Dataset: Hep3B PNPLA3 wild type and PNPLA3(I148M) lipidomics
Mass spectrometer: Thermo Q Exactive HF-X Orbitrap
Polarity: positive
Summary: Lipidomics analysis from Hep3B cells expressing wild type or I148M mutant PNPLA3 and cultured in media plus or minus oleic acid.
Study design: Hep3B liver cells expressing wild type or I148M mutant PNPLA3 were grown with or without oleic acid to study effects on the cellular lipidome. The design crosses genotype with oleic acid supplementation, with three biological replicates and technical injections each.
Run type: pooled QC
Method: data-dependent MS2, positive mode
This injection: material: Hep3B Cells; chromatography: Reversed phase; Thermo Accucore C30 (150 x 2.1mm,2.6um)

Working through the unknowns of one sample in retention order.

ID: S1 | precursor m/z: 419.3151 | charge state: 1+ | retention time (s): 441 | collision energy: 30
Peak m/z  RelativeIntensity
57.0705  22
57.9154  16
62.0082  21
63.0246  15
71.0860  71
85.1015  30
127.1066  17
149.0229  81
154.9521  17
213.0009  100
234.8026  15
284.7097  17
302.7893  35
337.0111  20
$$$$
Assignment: Ion formula probably C26H43O4+. Much of the strong signal is not assigned to this ion.

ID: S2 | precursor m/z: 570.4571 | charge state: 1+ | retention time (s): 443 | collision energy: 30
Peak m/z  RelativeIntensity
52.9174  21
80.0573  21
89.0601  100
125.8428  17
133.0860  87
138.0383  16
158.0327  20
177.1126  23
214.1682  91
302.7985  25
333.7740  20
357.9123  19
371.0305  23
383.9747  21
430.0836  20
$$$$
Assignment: Ion formula probably C29H64NO9+. The call may need more than this one scan. Much of the strong signal is not assigned to this ion.

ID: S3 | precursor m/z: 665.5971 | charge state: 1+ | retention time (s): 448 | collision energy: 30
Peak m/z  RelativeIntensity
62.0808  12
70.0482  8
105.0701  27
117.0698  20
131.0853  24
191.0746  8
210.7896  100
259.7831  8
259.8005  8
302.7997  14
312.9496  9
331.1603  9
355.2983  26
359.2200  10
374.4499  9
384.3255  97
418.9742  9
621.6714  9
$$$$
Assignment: Unknown.

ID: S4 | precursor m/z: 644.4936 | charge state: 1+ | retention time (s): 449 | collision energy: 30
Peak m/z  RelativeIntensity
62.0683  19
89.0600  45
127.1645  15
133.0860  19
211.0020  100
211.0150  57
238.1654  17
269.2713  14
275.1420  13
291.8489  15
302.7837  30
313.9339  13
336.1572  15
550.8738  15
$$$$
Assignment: Unassigned.

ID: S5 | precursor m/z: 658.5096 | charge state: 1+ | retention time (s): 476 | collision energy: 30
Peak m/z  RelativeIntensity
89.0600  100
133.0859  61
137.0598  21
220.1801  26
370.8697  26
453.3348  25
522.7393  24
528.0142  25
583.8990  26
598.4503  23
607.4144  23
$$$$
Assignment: Ion formula probably C33H72NO11+.

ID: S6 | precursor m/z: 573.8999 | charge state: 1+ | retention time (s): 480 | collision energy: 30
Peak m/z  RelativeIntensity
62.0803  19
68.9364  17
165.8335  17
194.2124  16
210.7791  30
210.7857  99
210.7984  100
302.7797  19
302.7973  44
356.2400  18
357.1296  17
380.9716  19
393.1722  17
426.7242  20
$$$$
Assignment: Likely inorganic or metal-containing ion. Estimated probability 0.65.

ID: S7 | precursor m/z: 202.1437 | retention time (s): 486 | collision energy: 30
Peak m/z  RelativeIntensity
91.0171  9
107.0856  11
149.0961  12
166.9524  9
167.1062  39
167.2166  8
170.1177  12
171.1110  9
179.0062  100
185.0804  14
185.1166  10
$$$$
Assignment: Ion formula probably C10H20NO3+. The call may need more than this one scan. The spectrum may be mixed.

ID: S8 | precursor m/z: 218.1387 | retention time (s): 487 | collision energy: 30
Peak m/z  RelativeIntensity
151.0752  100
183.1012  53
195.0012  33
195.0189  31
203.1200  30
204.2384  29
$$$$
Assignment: Ion formula probably C10H20NO4+. Estimated probability 0.59. The spectrum may be mixed.
Fragment ions: 151.0752 C9H11O2+ loss of CH9NO2; 183.1012 C10H15O3+ loss of H2O + NH3

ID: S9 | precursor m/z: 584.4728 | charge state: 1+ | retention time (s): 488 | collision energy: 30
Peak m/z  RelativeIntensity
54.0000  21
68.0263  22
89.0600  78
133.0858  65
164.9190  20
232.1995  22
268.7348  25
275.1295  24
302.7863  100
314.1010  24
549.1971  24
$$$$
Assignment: Unassigned.

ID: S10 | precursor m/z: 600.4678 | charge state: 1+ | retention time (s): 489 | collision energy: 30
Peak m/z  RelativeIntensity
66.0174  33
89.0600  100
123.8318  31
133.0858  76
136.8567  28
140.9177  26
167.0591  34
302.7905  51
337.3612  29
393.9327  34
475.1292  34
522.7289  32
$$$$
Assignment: [M+NH4]+ of C30H62O10: Polidocanol, CCCCCCCCCCCCOCCOCCOCCOCCOCCOCCOCCOCCOCCO, or an isomer much like it.

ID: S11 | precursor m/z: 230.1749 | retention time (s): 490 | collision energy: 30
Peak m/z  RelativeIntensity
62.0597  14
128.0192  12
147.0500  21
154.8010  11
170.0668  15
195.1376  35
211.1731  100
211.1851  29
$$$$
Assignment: Ion formula probably C12H24NO3+. Much of the strong signal is not assigned to this ion. The spectrum may be mixed.

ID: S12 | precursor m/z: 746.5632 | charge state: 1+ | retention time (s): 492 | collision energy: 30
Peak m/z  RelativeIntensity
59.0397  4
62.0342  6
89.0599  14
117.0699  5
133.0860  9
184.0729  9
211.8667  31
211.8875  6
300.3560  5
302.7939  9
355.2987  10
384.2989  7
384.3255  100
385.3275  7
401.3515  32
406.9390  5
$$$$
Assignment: Not annotated. The spectrum may be mixed.

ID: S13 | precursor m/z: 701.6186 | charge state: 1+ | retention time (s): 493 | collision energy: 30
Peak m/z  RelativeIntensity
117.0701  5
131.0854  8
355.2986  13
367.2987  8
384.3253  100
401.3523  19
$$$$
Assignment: Ion formula probably C44H81N2O4+. Class: Fatty Acyls. Estimated probability 0.67.
Ranked candidates for C44H80N2O4 [M+H]+: 0.32 CCCCCCC(O)CCCCCCCCCCC(=O)NCc1cccc(CNC(=O)CCCCCCCCCCC(O)CCCCCC)c1; 0.68 something else
Fragment ions: 117.0701 C9H9+; 131.0854 C10H11+

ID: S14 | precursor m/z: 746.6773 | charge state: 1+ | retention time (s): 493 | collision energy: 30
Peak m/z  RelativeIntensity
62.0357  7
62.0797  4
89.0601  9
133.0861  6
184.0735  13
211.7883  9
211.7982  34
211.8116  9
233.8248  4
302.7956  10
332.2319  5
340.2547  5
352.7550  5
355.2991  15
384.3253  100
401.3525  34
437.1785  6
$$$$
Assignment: No annotation.

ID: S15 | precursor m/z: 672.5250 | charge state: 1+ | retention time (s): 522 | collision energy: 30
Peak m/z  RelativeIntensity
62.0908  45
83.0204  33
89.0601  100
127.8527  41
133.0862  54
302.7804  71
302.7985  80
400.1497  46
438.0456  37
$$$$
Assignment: Ion formula probably C34H74NO11+. Much of the strong signal is not assigned to this ion.

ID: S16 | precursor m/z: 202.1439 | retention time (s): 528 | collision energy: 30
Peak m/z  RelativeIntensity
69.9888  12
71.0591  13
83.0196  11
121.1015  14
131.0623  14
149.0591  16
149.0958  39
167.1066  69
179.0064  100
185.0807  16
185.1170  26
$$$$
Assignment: Ion C10H20NO3+, likely [M+NH4]+ of C10H16O3; structure open. The spectrum may be mixed.

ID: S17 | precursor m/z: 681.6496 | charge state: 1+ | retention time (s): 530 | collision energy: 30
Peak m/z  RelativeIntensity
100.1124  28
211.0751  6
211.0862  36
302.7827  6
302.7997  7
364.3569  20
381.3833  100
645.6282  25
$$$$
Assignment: The ion is C42H85N2O4+.

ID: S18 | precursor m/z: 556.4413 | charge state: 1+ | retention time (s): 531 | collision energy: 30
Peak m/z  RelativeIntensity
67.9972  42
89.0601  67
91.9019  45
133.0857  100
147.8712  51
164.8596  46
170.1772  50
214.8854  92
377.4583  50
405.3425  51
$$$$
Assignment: Ion C28H62NO9+, likely [M+NH4]+ of C28H58O9; structure open. Much of the strong signal is not assigned to this ion.

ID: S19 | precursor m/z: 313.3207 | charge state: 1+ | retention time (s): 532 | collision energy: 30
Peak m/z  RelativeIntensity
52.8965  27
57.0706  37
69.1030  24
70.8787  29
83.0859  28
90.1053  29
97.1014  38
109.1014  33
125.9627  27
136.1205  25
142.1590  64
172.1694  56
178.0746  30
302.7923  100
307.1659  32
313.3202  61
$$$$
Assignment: Ion formula probably C19H41N2O+. The call may need more than this one scan. The spectrum may be mixed.

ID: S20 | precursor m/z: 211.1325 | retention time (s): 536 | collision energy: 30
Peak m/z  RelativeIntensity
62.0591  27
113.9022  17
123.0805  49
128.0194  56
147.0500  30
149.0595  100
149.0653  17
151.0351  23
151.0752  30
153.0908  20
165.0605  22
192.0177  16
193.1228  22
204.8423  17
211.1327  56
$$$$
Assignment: Ion formula probably C12H19O3+.

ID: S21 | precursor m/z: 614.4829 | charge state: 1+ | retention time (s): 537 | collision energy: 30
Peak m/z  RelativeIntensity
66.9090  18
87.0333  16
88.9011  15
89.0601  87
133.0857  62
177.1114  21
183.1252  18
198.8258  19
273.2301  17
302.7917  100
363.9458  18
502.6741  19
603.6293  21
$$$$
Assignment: Ion C31H68NO10+, likely [M+NH4]+ of C31H64O10; structure open. Much of the strong signal is not assigned to this ion.

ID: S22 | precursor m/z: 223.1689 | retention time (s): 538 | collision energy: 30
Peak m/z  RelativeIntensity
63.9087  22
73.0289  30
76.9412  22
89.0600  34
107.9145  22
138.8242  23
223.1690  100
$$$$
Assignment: Ion formula probably C14H23O2+.

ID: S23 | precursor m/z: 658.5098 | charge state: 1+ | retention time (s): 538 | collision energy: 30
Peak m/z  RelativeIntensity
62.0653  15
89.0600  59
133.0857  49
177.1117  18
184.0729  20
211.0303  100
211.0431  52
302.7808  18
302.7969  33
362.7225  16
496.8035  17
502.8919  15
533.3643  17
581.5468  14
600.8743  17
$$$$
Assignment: Ion formula probably C33H72NO11+. The call may need more than this one scan.

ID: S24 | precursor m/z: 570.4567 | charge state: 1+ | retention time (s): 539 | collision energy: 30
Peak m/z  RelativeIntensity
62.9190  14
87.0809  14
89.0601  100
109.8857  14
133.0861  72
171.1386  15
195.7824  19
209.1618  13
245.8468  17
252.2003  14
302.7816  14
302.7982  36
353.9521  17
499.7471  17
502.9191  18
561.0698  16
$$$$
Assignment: Unknown.

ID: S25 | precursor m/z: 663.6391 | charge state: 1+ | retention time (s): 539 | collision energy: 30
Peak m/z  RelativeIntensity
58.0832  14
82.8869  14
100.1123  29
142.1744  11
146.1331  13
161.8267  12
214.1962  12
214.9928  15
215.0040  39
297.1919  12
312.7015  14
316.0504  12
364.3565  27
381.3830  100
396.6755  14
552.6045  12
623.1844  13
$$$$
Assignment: Ion formula probably C42H83N2O3+. Another ion of the same compound would help confirm this. Much of the strong signal is not assigned to this ion.
